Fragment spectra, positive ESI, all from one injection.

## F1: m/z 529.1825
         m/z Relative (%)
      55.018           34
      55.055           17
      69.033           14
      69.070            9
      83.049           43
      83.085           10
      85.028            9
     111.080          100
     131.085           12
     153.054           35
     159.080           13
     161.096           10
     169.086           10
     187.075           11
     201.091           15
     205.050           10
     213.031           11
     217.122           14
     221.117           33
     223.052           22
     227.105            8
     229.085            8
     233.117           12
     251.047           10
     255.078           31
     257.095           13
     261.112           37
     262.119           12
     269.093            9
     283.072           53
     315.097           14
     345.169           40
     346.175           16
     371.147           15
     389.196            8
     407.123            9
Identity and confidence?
Fragments with one fitting formula: 153.054 C8H9O3+, 131.085 C10H11+, 111.080 C7H11O+, 85.028 C4H5O2+, 83.085 C6H11+, 83.049 C5H7O+, 69.070 C5H9+, 69.033 C4H5O+, 55.055 C4H7+, 55.018 C3H3O+. Candidate ion formulas, none certain: C29H30NaO8+ 0.13. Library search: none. Retention 428 s.

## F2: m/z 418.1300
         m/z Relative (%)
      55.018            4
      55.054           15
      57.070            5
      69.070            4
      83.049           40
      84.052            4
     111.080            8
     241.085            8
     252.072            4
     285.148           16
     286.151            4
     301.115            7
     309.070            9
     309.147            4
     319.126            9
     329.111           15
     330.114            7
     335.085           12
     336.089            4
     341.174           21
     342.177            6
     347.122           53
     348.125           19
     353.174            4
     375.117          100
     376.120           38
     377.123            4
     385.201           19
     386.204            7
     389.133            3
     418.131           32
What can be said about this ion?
Fragments with one fitting formula: 111.080 C7H11O+, 83.049 C5H7O+, 55.054 C4H7+. Candidate ion formulas, none certain: C15H25NNaO11+ 0.13. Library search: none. Retention 428 s.

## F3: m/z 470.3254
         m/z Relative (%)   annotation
      69.070           25      C5H9+
      83.049           24     C5H7O+
      95.085           35     C7H11+
     107.085           40     C8H11+
     109.065           47     C7H9O+
     109.101           26     C8H13+
     111.080           52    C7H11O+
     119.085           28     C9H11+
     121.101           28     C9H13+
     133.101           19    C10H13+
     145.101           29    C11H13+
     155.070           41   C8H11O3+
     159.117           29    C12H15+
     161.132           25    C12H17+
     166.086           30  C9H12NO2+
     171.116           26    C13H15+
     177.127           24   C12H17O+
     182.081           21  C9H12NO3+
     187.148          100    C14H19+
     196.097           62 C10H14NO3+
     212.128           25 C11H18NO3+
     214.107           70 C10H16NO4+
     220.169           51  C14H22NO+
     224.128           57 C12H18NO3+
     241.195           26    C18H25+
     255.078           23
     256.081           25
     257.075           38
     259.205           30   C18H27O+
     333.089           27
     398.269           24 C25H36NO3+ (C4H8O lost)
     410.306           28 C27H40NO2+ (C2H4O2 lost)
     438.175           29
     439.169           29
     453.168           24
     470.331           37
Which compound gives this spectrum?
Best ion formula, uncertain: C29H44NO4+. Retention 429 s.

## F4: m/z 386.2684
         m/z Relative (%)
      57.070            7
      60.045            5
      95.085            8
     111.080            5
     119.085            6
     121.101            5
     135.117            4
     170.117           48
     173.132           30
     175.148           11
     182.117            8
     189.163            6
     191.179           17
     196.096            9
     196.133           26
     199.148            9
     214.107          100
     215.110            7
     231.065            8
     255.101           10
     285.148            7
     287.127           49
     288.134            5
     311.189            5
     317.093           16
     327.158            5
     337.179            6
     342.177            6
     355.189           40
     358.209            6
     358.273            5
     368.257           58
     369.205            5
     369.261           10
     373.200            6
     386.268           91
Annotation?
C24H36NO3+; most likely C24H35NO3 as [M+H]+. No structure assigned. Retention 432 s.

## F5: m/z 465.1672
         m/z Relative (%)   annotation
      55.018           12     C3H3O+
      55.054            6      C4H7+
      57.070           39      C4H9+
      69.033            5     C4H5O+
      69.070            6      C5H9+
      83.049            5     C5H7O+
     111.080           32    C7H11O+
     269.117            6  C17H17O3+
     289.099            6 C17H18ClO2+
     301.144            7  C18H21O4+
     303.078           49 C17H16ClO3+
     304.081            6
     305.093          100 C17H18ClO3+
     306.096           10
     325.179            7  C21H25O3+
     327.121           17
     331.072           54 C18H16ClO4+
     332.077            8
     333.091            6
     342.101            7
     343.189            5  C21H27O4+
     345.161            7 C21H26ClO2+
     349.083           68 C18H18ClO5+
     350.086            8
     353.173            5  C22H25O4+
     357.205           26  C22H29O4+
     371.140           24 C22H24ClO3+ (C2H6O4 lost)
     385.200            4 C23H29O5+ (CHClO2 lost)
     389.151           19 C22H26ClO4+ (C2H4O3 lost)
     403.167           10 C23H28ClO4+ (CH2O3 lost)
     421.125            7
     421.177           87 C23H30ClO5+ (CO2 lost)
     422.180           12
     447.156           26 C24H28ClO6+ (H2O lost)
     448.159            4
     465.166           36  precursor
What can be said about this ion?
Best ion formula, uncertain: C24H30ClO7+. This ion alone may not settle the call. Retention 432 s.

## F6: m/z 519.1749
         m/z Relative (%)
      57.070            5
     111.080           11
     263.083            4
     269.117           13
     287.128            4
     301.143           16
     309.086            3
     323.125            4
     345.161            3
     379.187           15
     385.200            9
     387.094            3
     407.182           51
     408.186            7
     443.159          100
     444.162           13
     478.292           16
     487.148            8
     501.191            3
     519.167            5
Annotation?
Fragments with one fitting formula: 111.080 C7H11O+, 57.070 C4H9+. No confident formula. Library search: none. Retention 433 s.

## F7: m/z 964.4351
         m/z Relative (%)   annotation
      69.033          100     C4H5O+
     155.070           67   C8H11O3+
     241.107           14  C12H17O5+
     259.117            4  C12H19O6+
     327.143            6  C16H23O7+
     345.154            5  C16H25O8+
What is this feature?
C44H70NO22+; most likely C44H66O22 as [M+NH4]+. No structure assigned. This ion alone may not settle the call. Retention 433 s.

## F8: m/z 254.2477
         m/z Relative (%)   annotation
      55.054           13      C4H7+
      57.070           23      C4H9+
      67.054            8      C5H7+
      69.070           39      C5H9+
      71.085           14     C5H11+
      81.070           22      C6H9+
      83.085           50     C6H11+
      85.101            8     C6H13+
      86.060            7    C4H8NO+
      93.070            9      C7H9+
      95.085           20     C7H11+
      97.065           11     C6H9O+
      97.101           40     C7H13+
     100.076           15   C5H10NO+
     107.085           10     C8H11+
     109.101           15     C8H13+
     111.080           11    C7H11O+
     111.117           13     C8H15+
     114.091           18   C6H12NO+
     121.101           17     C9H13+
     123.117           12     C9H15+
     125.096           12    C8H13O+
     125.132            5     C9H17+
     128.107           10   C7H14NO+
     135.117           20    C10H15+
     137.132            6    C10H17+
     139.111            9    C9H15O+
     142.123            6   C8H16NO+
     149.060            5
     149.132           16
     153.127            4   C10H17O+
     163.148            9
     219.211           37 C16H27+ (H2O + NH3 lost)
     226.135            6
     237.221           29 C16H29O+ (NH3 lost)
     254.247          100  precursor
Which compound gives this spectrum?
C16H32NO+; most likely C16H31NO as [M+H]+. No structure assigned. Likely class: Fatty Acyls. Retention 435 s.

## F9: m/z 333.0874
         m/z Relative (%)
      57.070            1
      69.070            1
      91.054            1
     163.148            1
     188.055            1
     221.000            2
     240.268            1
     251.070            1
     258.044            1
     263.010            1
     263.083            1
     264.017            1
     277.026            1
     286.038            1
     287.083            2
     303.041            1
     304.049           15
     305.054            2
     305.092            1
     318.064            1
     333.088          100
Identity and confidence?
Likely metal adduct ion. Retention 435 s.

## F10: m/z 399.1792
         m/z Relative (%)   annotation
      55.018            3
      55.054            4      C4H7+
      79.054            4
      81.070            5      C6H9+
      83.085            3
      84.044            6
      93.070            4
      95.085            4     C7H11+
     105.070            9      C8H9+
     107.085            7     C8H11+
     111.080           14    C7H11O+
     119.085            3
     145.101           12    C11H13+
     152.034            3
     159.116            5    C12H15+
     178.086            6
     188.055            4
     196.097           14
     201.163           33    C15H21+
     202.167            7
     217.085            4
     231.101            6  C14H15O3+
     271.096            6  C16H15O4+
     285.112           18  C17H17O4+
     303.122           10 C17H19O5+ (C6H8O lost)
     323.163            3
     331.110            4
     341.174          100 C21H25O4+ (C2H2O2 lost)
     342.177           16
     382.237            5
Best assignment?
Best ion formula, uncertain: C23H27O6+. Retention 436 s.

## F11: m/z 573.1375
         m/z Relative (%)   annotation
     109.028           31    C6H5O2+
     127.039           12    C6H7O3+
     135.044            9    C8H7O2+
     137.023            9    C7H5O3+
     141.054           12    C7H9O3+
     155.034           35    C7H7O4+
     169.049           46    C8H9O4+
     179.034           38    C9H7O4+
     197.044            8    C9H9O5+
     260.067           58 C14H12O5+•
     315.100           12  C21H15O3+
     319.080           17  C16H15O7+
     358.083            9 C22H14O5+•
     359.090           23  C22H15O5+
     385.070           17  C23H13O6+
     403.080           12  C23H15O7+
     419.090            9  C27H15O5+
     433.106           12  C28H17O5+
     435.084           12  C27H15O6+
     449.101           15  C28H17O6+
     451.117            6  C28H19O6+
     463.080           29  C28H15O7+
     467.111            9  C28H19O7+
     477.096           35 C29H17O7+ (C2H8O4 lost)
     478.100            6
     493.127           51 C30H21O7+ (CH4O4 lost)
     494.131           10
     495.107           24 C29H19O8+ (C2H6O3 lost)
     496.111            6
     511.138           51 C30H23O8+ (CH2O3 lost)
     512.141           10
     513.117           23 C29H21O9+ (C2H4O2 lost)
     537.117           15 C31H21O9+ (2 H2O lost)
     555.127           32 C31H23O10+ (H2O lost)
     556.130            6
     573.138          100  precursor
What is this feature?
[M+H]+ of C31H24O11; probably Xanthoquinodin A1, COC(=O)C12Oc3cc4c(c(O)c3C(O)=C1C(=O)CCC2O)C1C=CC2(C4)C(=O)c3cc(C)cc(O)c3C(O)=C2C1=O or a near isomer. Retention 438 s.
Candidates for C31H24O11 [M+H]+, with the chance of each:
- Xanthoquinodin A1, COC(=O)C12Oc3cc4c(c(O)c3C(O)=C1C(=O)CCC2O)C1C=CC2(C4)C(=O)c3cc(C)cc(O)c3C(O)=C2C1=O (32%)
- Xanthoquinodin B9, COC(=O)C12Oc3c(c(O)cc4c3C3C=CC5(C4)C(=O)c4cc(C)cc(O)c4C(O)=C5C3=O)C(O)=C1C(=O)CCC2O (5%)
- something else (63%)

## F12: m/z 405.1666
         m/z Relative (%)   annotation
     320.101          100 C18H17NaO4+•
     321.108           41 C18H18NaO4+ (C5H8O lost)
     322.113            4
     361.118            4
     405.169           23  precursor
What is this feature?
C23H26NaO5+; most likely C23H26O5 as [M+Na]+. No structure assigned. Retention 438 s.

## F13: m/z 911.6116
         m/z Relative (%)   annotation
      86.096           13    C5H12N+
      95.085            5     C7H11+
     107.085           13     C8H11+
     109.101            8     C8H13+
     119.085           17     C9H11+
     121.101            7     C9H13+
     133.065            9     C9H9O+
     133.101            9    C10H13+
     135.117           18    C10H15+
     138.091            6   C8H12NO+
     159.117            8    C12H15+
     161.132            9    C12H17+
     166.086           56  C9H12NO2+
     173.132            5    C13H17+
     175.148            6    C13H19+
     184.097           17  C9H14NO3+
     185.132            5    C14H17+
     189.091           17  C12H13O2+
     201.127            9   C14H17O+
     203.107            6  C13H15O2+
     203.143           31   C14H19O+
     220.169          100  C14H22NO+
     221.172            7
     229.122            5  C15H17O2+
     236.164           14 C14H22NO2+
     325.215           15  C22H29O2+
     327.231            8  C22H31O2+
     342.205           12 C21H28NO3+
     368.221            8 C23H30NO3+
     394.309           17  C27H40NO+
     411.312            5
     422.304           26 C28H40NO2+
     438.299            7 C28H40NO3+
     439.306            9  C25H43O6+
     456.310           61 C28H42NO4+
     457.313           10
Best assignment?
Best ion formula, uncertain: C56H83N2O8+. Retention 440 s.

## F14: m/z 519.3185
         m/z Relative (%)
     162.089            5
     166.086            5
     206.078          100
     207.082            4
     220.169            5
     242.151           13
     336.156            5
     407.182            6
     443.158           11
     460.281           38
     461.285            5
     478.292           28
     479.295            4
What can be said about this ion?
Candidate ion formulas, none certain: C25H48N2O7P+ 0.39; C30H44N2NaO4+ 0.14. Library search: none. Retention 440 s.

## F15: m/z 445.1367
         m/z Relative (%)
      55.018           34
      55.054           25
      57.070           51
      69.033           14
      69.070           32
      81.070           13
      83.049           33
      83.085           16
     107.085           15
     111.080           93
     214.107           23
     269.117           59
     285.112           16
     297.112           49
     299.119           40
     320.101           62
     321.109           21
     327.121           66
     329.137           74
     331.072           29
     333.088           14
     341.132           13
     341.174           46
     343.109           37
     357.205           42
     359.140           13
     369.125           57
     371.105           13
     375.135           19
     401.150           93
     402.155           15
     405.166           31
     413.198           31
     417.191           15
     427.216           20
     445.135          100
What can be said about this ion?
Fragments with one fitting formula: 111.080 C7H11O+, 107.085 C8H11+, 83.085 C6H11+, 83.049 C5H7O+, 81.070 C6H9+, 69.070 C5H9+, 69.033 C4H5O+, 57.070 C4H9+, 55.054 C4H7+, 55.018 C3H3O+. No confident formula. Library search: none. Retention 441 s.

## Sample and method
Sample origin: Alternaria
Instrument: Q Exactive
Material: fungal culture extract
Time: 3 weeks
Method: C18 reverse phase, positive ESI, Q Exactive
Extract: ethyl acetate
Data set: Chemical and Genetic Fungal Diversity
Keywords: LCMS, ALTERNARIA
